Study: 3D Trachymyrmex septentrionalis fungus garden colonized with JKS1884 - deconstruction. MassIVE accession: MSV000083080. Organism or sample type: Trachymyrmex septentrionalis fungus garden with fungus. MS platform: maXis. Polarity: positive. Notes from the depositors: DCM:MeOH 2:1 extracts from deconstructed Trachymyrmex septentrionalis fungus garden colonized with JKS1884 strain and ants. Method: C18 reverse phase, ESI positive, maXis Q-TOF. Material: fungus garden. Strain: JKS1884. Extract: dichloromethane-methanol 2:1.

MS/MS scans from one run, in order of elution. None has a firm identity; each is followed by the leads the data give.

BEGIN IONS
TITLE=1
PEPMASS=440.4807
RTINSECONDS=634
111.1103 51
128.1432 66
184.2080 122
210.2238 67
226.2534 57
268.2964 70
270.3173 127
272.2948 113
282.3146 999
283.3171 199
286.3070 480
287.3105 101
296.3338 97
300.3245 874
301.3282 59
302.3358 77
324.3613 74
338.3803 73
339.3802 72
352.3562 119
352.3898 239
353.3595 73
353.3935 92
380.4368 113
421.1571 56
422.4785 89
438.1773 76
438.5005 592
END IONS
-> Ion formula probably C29H62NO+. A better scan would help confirm this.

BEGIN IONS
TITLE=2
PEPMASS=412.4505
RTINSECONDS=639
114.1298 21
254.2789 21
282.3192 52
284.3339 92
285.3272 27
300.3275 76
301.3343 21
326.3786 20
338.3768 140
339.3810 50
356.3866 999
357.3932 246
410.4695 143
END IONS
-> Composition C27H58NO+; not identified further. A better scan would help confirm this.

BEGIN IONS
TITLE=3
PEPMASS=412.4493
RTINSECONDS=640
254.2877 47
284.3362 60
300.3261 45 C19H42NO+
338.3758 114
339.3789 23
356.3874 999 C23H50NO+ loss of C4H8
357.3913 178
358.3833 25
410.4341 47
410.4699 91
END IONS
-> Ion formula probably C27H58NO+. A better scan would help confirm this. (p = 0.68)

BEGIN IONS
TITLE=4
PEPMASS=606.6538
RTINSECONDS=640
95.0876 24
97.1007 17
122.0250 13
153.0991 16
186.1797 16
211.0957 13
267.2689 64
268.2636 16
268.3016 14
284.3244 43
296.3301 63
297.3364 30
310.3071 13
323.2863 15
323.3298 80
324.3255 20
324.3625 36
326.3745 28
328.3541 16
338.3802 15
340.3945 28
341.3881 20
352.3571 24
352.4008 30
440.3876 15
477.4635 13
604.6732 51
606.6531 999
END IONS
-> Tentative formulas, best first: C41H84NO+ (score 0.53, explains 49%). Assuming C41H84NO+: fragments: 352.3571 C23H46NO+, 340.3945 C23H50N+, 338.3802 C23H48N+, 324.3625 C22H46N+, 324.3255 C21H42NO+, 323.3298 C22H43O+, 296.3301 C20H42N+, 268.3016 C18H38N+, 268.2636 C17H34NO+, 267.2689 C18H35O+, 97.1007 C7H13+.

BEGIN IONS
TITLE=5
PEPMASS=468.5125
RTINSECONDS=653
116.9854 34
158.1946 33
179.1160 40
214.2553 39
240.2640 30
249.1424 39
254.2881 45
267.2696 134
271.2792 29
272.2954 999 C17H38NO+
273.2977 141
282.3178 59
294.2832 30
296.2945 346
296.3277 52
297.3004 94
298.3090 44
300.3254 301 C19H42NO+
301.3264 126
314.3071 175
338.3748 97
339.3769 57
340.3923 212
352.3890 40
356.3882 260 C23H50NO+
368.3539 28
436.1959 32
466.5322 346
END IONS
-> Ion formula probably C31H66NO+. A better scan would help confirm this. (p = 0.86)

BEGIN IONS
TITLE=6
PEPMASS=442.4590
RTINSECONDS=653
156.1723 54
181.0862 81
199.0743 66
217.1108 56
231.1071 59
273.1089 68
282.3145 66
283.3185 87
300.3266 669 C19H42NO+
301.3225 98
328.3602 157
338.3769 999 C23H48N+
339.3799 394
340.3942 739 C23H50N+
341.3913 258
352.3848 53
356.3437 107
356.3895 925 C23H50NO+ loss of C5H10O
357.3882 103
402.1985 59
422.4866 65
424.4468 234
425.4432 65
439.5089 108
440.4319 66
442.4646 102 C28H60NO2+ (precursor)
END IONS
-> Ion formula probably C28H60NO2+. A better scan would help confirm this. (p = 0.59)

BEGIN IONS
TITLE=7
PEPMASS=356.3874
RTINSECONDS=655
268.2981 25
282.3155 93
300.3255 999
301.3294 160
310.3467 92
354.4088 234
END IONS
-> Mass differences fit C4H8 to 300.3255. Tentative formulas, best first: C23H50NO+ (score 0.83, explains 48%). The first would be C23H49NO as [M+H]+. Assuming C23H50NO+: fragments: 310.3467 C21H44N+, 300.3255 C19H42NO+, 282.3155 C19H40N+.

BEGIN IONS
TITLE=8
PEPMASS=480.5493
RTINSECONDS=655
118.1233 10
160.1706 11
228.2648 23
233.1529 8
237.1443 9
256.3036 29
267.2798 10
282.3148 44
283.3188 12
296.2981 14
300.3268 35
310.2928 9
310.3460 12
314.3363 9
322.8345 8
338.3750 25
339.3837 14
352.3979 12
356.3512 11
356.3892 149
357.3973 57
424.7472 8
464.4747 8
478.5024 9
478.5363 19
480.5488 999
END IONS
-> Ion formula probably C33H70N+.

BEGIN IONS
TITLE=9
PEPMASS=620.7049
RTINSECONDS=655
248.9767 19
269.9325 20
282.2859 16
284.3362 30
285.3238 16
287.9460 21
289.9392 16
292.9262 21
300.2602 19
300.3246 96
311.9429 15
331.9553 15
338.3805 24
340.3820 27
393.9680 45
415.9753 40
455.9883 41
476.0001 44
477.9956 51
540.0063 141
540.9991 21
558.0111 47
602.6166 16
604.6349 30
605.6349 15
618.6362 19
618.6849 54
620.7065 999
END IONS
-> Likely inorganic or metal-containing ion. A better scan would help confirm this. (p = 0.77)

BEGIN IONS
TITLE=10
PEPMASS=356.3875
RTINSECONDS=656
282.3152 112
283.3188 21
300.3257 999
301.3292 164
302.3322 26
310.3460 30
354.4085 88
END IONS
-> Mass differences fit C4H8 to 300.3257. Tentative formulas, best first: C23H50NO+ (score 0.70, explains 60%). The first would be C23H49NO as [M+H]+. Assuming C23H50NO+: assigned ions: 300.3257 C19H42NO+, 282.3152 C19H40N+.

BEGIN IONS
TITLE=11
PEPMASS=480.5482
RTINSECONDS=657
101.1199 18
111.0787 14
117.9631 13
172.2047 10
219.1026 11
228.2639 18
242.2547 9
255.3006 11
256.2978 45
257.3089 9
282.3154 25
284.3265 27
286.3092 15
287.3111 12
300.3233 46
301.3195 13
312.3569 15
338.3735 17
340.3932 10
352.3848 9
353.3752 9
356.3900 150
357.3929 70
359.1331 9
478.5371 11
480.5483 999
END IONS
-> Ion formula probably C33H70N+. A better scan would help confirm this.

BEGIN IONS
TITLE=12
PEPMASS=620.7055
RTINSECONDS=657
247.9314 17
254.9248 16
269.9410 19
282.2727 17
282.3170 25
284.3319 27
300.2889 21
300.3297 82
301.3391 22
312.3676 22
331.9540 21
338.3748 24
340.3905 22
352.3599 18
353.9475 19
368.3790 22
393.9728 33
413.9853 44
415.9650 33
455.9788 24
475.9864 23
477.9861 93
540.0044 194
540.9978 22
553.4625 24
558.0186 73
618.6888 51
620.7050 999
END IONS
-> Likely inorganic or metal-containing ion. A better scan would help confirm this. (p = 0.78)

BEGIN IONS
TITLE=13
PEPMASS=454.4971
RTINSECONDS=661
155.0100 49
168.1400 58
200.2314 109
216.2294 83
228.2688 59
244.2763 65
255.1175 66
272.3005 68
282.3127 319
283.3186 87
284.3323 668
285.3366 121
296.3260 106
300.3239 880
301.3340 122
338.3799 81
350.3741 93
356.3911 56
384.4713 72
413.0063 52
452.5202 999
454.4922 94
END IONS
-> Ion formula probably C30H64NO+. A better scan would help confirm this.

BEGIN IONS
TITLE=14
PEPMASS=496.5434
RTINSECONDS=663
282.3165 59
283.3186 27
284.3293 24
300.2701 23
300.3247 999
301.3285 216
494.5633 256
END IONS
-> Ion formula probably C33H70NO+. A better scan would help confirm this.

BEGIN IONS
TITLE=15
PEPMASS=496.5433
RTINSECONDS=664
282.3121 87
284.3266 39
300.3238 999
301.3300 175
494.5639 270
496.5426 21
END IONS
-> Ion formula probably C33H70NO+. A better scan would help confirm this.

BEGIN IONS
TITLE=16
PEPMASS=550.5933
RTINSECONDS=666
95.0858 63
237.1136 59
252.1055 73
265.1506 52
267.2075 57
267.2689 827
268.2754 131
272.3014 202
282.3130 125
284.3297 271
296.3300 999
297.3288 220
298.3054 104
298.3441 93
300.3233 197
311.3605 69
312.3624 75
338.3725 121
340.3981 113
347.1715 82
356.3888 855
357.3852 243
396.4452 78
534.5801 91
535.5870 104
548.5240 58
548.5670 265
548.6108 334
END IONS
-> Ion formula probably C37H76NO+. A better scan would help confirm this.

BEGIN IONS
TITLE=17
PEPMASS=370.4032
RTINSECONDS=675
156.1812 39
170.1941 39
184.2057 56 C12H26N+
212.2424 66
226.2597 47
240.2745 80
242.2865 42
255.2978 36
264.1229 42
268.2936 62
282.3154 999 C19H40N+ loss of C5H12O
283.3148 60
284.3275 204
300.3226 517
301.3383 76
327.3861 44
368.4251 270
370.4044 166 C24H52NO+ (precursor)
END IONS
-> Ion formula probably C24H52NO+. A better scan would help confirm this. (p = 0.76)

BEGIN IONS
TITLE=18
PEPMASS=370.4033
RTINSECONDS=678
156.1768 22
184.2073 34
198.2245 27
212.2392 24
226.2487 20
240.2722 23
268.3041 20
282.3148 999 C19H40N+ loss of C5H12O
283.3176 139
284.3311 91 C19H42N+ loss of C5H10O
285.3271 21
300.3252 626 C19H42NO+ loss of C5H10
301.3279 75
368.4211 55
370.4045 125 C24H52NO+ (precursor)
END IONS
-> Ion formula probably C24H52NO+. A better scan would help confirm this. (p = 0.76)

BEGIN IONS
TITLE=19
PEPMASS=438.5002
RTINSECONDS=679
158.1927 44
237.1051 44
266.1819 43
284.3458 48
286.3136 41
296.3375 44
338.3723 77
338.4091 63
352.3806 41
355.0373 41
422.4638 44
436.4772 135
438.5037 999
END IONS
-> Ion formula probably C30H64N+. A better scan would help confirm this.
